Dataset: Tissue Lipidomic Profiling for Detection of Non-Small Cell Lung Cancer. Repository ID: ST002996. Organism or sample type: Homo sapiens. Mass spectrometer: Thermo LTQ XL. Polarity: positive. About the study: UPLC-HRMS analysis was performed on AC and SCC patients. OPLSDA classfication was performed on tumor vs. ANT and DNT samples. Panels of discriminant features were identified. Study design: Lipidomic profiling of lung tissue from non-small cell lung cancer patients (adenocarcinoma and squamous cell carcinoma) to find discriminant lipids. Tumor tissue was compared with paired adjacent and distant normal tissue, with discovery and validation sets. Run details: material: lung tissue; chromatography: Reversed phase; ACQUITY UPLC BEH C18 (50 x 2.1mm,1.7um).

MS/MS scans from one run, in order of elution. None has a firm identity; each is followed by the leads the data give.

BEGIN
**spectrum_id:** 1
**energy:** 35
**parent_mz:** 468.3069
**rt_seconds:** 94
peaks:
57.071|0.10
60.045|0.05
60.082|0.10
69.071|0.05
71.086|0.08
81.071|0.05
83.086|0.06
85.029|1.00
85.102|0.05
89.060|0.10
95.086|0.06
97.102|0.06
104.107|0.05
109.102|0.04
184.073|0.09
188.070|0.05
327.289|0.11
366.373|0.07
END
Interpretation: Fragments with one fitting formula: 97.102 C7H13+, 95.086 C7H11+. The spectrum may be mixed.

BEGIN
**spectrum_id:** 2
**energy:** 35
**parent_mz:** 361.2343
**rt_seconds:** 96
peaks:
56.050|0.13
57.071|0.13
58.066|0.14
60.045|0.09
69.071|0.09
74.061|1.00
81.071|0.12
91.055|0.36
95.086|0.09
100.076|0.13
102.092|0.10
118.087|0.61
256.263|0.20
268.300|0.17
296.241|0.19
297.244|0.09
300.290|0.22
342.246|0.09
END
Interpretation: Fragments with one fitting formula: 118.087 C5H12NO2+, 102.092 C5H12NO+, 100.076 C5H10NO+, 95.086 C7H11+, 91.055 C7H7+. Possible markers: 91.055 (benzyl or tropylium).

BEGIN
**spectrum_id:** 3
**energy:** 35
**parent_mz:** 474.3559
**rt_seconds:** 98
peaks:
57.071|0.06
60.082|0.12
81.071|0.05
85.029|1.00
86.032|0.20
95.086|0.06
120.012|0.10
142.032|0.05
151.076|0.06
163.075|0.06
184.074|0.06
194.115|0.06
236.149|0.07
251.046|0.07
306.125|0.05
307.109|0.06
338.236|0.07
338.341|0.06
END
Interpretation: Fragments with one fitting formula: 151.076 C9H11O2+, 95.086 C7H11+, 81.071 C6H9+.

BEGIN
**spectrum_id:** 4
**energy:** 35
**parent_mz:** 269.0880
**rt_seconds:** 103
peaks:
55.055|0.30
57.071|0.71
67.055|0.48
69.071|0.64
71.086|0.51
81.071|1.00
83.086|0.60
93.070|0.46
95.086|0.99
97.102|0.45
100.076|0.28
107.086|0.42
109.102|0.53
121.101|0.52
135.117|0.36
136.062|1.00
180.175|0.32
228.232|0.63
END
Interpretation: Fragments with one fitting formula: 136.062 C5H6N5+, 121.101 C9H13+, 100.076 C5H10NO+. Possible markers: 136.062 (protonated adenine).

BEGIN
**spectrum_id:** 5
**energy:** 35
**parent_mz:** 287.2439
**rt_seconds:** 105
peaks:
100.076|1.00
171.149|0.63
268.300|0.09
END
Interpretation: [M+H]+ of C14H30N4O2, probably N1,N12-Diacetylspermine, CC(=O)NCCCNCCCCNCCCNC(C)=O. Class: Carboximidic acids and derivatives. (p = 0.72).
Structure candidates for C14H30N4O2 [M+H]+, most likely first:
  N1,N12-Diacetylspermine, CC(=O)NCCCNCCCCNCCCNC(C)=O: 72%
  none of these: 28%

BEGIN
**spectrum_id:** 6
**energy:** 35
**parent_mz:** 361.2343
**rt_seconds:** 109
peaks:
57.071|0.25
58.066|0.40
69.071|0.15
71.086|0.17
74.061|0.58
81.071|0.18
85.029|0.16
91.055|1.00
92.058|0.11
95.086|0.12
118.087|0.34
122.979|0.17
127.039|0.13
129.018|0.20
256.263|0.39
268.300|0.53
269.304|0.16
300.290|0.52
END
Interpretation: Fragments with one fitting formula: 129.018 C5H5O4+, 127.039 C6H7O3+, 118.087 C5H12NO2+, 95.086 C7H11+, 91.055 C7H7+. Possible markers: 91.055 (benzyl or tropylium).

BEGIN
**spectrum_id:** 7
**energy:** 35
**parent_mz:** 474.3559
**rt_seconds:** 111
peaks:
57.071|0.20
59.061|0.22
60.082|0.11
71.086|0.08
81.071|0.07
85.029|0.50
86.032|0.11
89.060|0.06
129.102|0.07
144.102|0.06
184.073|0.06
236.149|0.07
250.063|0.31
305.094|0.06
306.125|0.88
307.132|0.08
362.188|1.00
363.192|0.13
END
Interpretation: Fragments with one fitting formula: 144.102 C7H14NO2+, 129.102 C6H13N2O+, 89.060 C4H9O2+, 81.071 C6H9+.

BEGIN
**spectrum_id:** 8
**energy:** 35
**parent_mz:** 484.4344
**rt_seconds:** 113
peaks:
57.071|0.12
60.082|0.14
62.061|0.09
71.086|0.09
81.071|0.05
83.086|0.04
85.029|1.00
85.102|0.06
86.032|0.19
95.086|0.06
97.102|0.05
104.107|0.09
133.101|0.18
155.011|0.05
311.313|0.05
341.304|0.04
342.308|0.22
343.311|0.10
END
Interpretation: Ion formula probably C29H58NO4+. A better scan would help confirm this. (p = 0.73)

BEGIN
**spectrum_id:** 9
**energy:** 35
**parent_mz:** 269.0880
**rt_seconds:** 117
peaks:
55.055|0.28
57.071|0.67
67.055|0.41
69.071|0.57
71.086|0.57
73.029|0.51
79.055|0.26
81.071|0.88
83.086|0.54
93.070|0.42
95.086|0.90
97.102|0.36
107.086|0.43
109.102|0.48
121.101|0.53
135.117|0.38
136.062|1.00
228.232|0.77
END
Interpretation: Fragments with one fitting formula: 136.062 C5H6N5+, 121.101 C9H13+. Possible markers: 136.062 (protonated adenine).

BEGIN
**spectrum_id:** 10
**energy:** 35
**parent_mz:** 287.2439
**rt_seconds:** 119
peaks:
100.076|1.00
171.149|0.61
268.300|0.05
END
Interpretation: Tentatively N1,N12-Diacetylspermine, CC(=O)NCCCNCCCCNCCCNC(C)=O (C14H30N4O2, [M+H]+). (p = 0.65).
Structure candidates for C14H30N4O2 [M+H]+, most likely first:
  N1,N12-Diacetylspermine, CC(=O)NCCCNCCCCNCCCNC(C)=O: 65%
  none of these: 35%

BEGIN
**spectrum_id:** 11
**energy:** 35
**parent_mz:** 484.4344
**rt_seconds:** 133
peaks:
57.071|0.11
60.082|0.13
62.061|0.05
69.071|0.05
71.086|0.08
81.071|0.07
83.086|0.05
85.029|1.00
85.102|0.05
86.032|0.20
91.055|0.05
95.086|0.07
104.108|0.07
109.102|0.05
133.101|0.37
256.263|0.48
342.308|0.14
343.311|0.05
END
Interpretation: Fragments with one fitting formula: 133.101 C10H13+, 104.108 C5H14NO+, 95.086 C7H11+, 91.055 C7H7+.

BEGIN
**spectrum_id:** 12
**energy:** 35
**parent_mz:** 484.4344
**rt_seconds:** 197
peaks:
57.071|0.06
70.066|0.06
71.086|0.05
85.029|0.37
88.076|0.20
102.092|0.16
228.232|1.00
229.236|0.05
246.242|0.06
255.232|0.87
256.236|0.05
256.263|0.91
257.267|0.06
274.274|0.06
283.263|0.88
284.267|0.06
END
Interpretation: Fragments with one fitting formula: 102.092 C5H12NO+, 88.076 C4H10NO+. Ranked ion formulas (unconfirmed): C29H58NO4+ (70% of fragment height). The spectrum may be mixed.

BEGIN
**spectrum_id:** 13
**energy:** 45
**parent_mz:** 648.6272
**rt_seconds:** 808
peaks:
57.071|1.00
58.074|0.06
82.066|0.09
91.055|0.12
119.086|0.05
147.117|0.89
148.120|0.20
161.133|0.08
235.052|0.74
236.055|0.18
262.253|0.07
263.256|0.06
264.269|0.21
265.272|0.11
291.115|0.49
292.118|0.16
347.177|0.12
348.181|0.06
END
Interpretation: Fragments with one fitting formula: 161.133 C12H17+, 147.117 C11H15+, 119.086 C9H11+. The spectrum may be mixed.

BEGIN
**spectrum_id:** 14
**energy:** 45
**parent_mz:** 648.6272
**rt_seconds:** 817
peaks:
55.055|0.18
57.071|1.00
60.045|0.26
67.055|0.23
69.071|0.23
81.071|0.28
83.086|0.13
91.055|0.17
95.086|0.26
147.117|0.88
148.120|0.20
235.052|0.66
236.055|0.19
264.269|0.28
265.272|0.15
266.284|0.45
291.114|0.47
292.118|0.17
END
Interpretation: Fragments with one fitting formula: 147.117 C11H15+, 95.086 C7H11+. The spectrum may be mixed.

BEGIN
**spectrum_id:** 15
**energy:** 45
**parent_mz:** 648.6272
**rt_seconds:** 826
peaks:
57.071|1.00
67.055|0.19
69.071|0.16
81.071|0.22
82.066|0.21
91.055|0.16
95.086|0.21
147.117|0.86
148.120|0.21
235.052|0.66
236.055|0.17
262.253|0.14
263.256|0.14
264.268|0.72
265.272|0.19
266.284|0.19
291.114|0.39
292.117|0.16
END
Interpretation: Composition C42H82NO3+; not identified further. Class: Sphingolipids. A better scan would help confirm this. (p = 0.97) The spectrum may be mixed.

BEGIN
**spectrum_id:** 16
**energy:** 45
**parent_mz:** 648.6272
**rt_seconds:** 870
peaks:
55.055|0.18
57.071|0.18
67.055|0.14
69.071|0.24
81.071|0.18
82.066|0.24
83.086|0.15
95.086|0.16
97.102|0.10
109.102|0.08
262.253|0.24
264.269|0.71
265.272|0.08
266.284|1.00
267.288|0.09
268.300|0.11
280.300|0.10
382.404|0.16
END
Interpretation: Fragment formulas: 266.284 C18H36N+, 264.269 C18H34N+, 262.253 C18H32N+, 82.066 C5H8N+, 81.071 C6H9+, 69.071 C5H9+. Ion C42H82NO3+, likely [M+H]+ of C42H81NO3; structure open. Class: Sphingolipids. (p = 0.74) The spectrum may be mixed.
